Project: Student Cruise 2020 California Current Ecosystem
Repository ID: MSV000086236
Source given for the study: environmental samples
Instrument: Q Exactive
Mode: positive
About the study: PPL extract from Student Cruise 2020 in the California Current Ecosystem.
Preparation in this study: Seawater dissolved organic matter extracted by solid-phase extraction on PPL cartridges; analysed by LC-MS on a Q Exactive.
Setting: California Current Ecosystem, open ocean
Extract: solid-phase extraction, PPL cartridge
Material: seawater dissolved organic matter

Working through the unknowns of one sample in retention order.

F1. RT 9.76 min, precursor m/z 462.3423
95.086:128 (C7H11+)
104.107:999 (C5H14NO+)
107.086:131 (C8H11+)
109.102:118 (C8H13+)
120.966:132
132.102:198 (C6H14NO2+)
133.101:113 (C10H13+)
145.101:112 (C11H13+)
164.008:115
299.258:194 (C18H35O3+ (loss of C6H13NO4))
334.310:277 (C22H40NO+ (loss of C2H8O6))
419.218:132
427.252:150
462.342:879 (precursor)
Which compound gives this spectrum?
[M+H]+ of C24H47NO7; a weak lead is LDGCC 14:0, CCCCCCCCCCCCCC(=O)OCC(O)COC(OCC[N+](C)(C)C)C(=O)[O-] or something close to it. (p = 0.68).
Ranked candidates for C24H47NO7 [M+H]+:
- 0.10 LDGCC 14:0, CCCCCCCCCCCCCC(=O)OCC(O)COC(OCC[N+](C)(C)C)C(=O)[O-]
- 0.90 something else

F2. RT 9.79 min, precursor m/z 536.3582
86.097:42 (C5H12N+)
104.107:999 (C5H14NO+)
132.102:228 (C6H14NO2+)
178.107:58 (C7H16NO4+)
536.359:714 (precursor)
What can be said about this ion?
Best ion formula, uncertain: C30H50NO7+. A better scan would help confirm this. (p = 0.79)

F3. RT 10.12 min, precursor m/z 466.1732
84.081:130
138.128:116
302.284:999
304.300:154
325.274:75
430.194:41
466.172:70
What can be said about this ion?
Small ions: 138.128 C9H16N+, 84.081 C5H10N+. No formula scored well. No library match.
